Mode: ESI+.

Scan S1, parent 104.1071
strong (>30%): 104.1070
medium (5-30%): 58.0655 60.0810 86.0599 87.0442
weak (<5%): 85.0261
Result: [M]+ of C5H14NO; a weak lead is Choline, C[N+](C)(C)CCO or something close to it. Likely class: Organonitrogen compounds. RT = 373 s.
Annotated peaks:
- 58.0655 C3H8N+ loss of C2H6O
- 60.0810 C3H10N+ loss of C2H4O
- 104.1070 C5H14NO+ (precursor)
Candidates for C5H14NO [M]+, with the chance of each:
- Choline, C[N+](C)(C)CCO 44%
- none of these 56%

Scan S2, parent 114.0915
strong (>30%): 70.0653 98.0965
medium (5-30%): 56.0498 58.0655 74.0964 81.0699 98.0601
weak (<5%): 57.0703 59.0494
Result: Composition C6H12NO+; not identified further. RT = 379 s

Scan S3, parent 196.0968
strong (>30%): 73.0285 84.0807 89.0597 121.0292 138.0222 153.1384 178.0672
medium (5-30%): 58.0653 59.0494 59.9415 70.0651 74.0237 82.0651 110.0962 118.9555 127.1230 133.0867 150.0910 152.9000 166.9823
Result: Tentative composition C10H14NO3+. RT = 379 s.
Annotated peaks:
- 58.0653 C3H8N+
- 59.0494 C3H7O+
- 70.0651 C4H8N+
- 73.0285 C3H5O2+
- 74.0237 C2H4NO2+
- 82.0651 C5H8N+
- 84.0807 C5H10N+
- 89.0597 C4H9O2+
- 110.0962 C7H12N+ loss of C3H2O3
- 121.0292 C7H5O2+ loss of C3H9NO
- 150.0910 C9H12NO+ loss of CH2O2

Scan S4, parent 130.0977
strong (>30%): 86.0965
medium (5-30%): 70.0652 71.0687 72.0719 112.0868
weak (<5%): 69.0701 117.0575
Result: C5H12N3O+; most likely C5H11N3O as [M+H]+. No structure assigned. RT = 381 s

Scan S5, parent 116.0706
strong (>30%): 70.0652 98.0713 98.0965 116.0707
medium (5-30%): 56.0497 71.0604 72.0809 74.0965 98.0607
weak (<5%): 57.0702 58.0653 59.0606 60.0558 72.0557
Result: Likely Proline, O=C(O)C1CCCN1 (C5H9NO2, [M+H]+). Likely class: Carboxylic acids and derivatives. RT = 396 s.
Annotated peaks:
- 56.0497 C3H6N+ loss of C2H4O2
- 58.0653 C3H8N+ loss of C2H2O2
- 70.0652 C4H8N+ pyrrolinium (proline/pyrrolidine immonium)
- 72.0809 C4H10N+ loss of CO2
- 98.0607 C5H8NO+ loss of H2O
- 116.0707 C5H10NO2+ (precursor)
Candidates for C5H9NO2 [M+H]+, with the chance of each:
- Proline, O=C(O)C1CCCN1 88%
- none of these 12%

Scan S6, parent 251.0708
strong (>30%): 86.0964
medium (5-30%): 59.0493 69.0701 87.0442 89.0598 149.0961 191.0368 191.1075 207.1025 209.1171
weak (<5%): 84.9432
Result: By mass alone: 89.0598 C4H9O2+, 87.0442 C4H7O2+, 86.0964 C5H12N+, 69.0701 C5H9+, 59.0493 C3H7O+. Possible markers: 86.0964 (leucine or isoleucine immonium). No confident formula. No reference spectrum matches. RT = 402 s

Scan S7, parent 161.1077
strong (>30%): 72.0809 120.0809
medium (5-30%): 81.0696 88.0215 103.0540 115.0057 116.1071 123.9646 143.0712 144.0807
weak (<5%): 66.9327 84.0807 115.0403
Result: Tentative composition C10H13N2+. RT = 404 s.
Annotated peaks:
- 72.0809 C4H10N+ loss of C6H3N
- 81.0696 C6H9+ loss of C4H4N2
- 84.0807 C5H10N+ loss of C5H3N
- 103.0540 C8H7+ loss of C2H6N2
- 120.0809 C8H10N+ loss of C2H3N
- 144.0807 C10H10N+ loss of NH3

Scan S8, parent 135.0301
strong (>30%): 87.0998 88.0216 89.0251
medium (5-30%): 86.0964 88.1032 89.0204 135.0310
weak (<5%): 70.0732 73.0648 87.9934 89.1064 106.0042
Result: Mass differences fit CH2O2 to 89.0251. No confident formula. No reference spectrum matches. RT = 406 s

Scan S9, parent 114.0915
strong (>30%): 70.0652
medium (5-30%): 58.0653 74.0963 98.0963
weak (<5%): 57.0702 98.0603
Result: C6H12NO+; most likely C6H11NO as [M+H]+. No structure assigned. RT = 410 s.
Annotated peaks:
- 58.0653 C3H8N+ loss of C3H4O
- 70.0652 C4H8N+ loss of C2H4O
Candidates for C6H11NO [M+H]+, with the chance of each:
- 2,4,5-trimethyl-2,5-dihydro-1,3-oxazole, CC1=NC(C)OC1C 19%
- none of these 81%

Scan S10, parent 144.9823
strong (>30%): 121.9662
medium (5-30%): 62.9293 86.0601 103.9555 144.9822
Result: Reads as inorganic or metal-containing ion. RT = 418 s

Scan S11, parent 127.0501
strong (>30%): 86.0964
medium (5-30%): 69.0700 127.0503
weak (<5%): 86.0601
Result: C5H7N2O2+; most likely C5H6N2O2 as [M+H]+. No structure assigned. Some main peaks are unassigned, so the spectrum may be mixed. RT = 420 s

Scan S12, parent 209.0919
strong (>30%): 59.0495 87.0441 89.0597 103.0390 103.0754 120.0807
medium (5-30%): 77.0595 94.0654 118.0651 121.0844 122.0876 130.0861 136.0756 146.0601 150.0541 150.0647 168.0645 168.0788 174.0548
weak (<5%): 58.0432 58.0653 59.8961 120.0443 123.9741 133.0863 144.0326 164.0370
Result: Tentatively Kynurenine, Nc1ccccc1C(=O)CC(N)C(=O)O (C10H12N2O3, [M+H]+). The call may need more than this one scan. RT = 420 s.
Annotated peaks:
- 59.0495 C3H7O+
- 77.0595 C3H9O2+
- 87.0441 C4H7O2+
- 89.0597 C4H9O2+
- 94.0654 C6H8N+
- 103.0390 C4H7O3+
- 118.0651 C8H8N+ loss of C2H5NO3
- 120.0443 C7H6NO+ loss of C3H7NO2
- 120.0807 C8H10N+ loss of C2H3NO3
- 136.0756 C8H10NO+ loss of C2H3NO2
- 146.0601 C9H8NO+ loss of CH5NO2
- 150.0541 C8H8NO2+ loss of C2H5NO
- 174.0548 C10H8NO2+ loss of H2O + NH3
Candidates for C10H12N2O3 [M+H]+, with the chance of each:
- Kynurenine, Nc1ccccc1C(=O)CC(N)C(=O)O 58%
- none of these 42%

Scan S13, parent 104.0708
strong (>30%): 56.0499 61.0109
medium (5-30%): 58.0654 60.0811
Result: C4H10NO2+; most likely C4H9NO2 as [M+H]+. No structure assigned. RT = 425 s

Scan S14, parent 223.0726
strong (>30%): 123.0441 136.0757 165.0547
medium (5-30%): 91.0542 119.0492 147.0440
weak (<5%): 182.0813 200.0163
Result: By mass alone: 136.0757 C8H10NO+, 123.0441 C7H7O2+, 91.0542 C7H7+. Possible markers: 136.0757 (tyrosine immonium). No confident formula. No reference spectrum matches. RT = 431 s

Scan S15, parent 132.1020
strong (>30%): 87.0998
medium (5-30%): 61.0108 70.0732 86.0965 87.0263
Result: C6H14NO2+; most likely C6H13NO2 as [M+H]+. No structure assigned. Some main peaks are unassigned, so the spectrum may be mixed. RT = 433 s

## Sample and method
Organism or sample type: Mus musculus
Instrument: Q Exactive
Sample metadata: method: Q Exactive; 13C6-glucose labelling; material: bone marrow-derived macrophages
Data set: Hexokinase BMDM Metabolomics fully labeled carbon glucose
MassIVE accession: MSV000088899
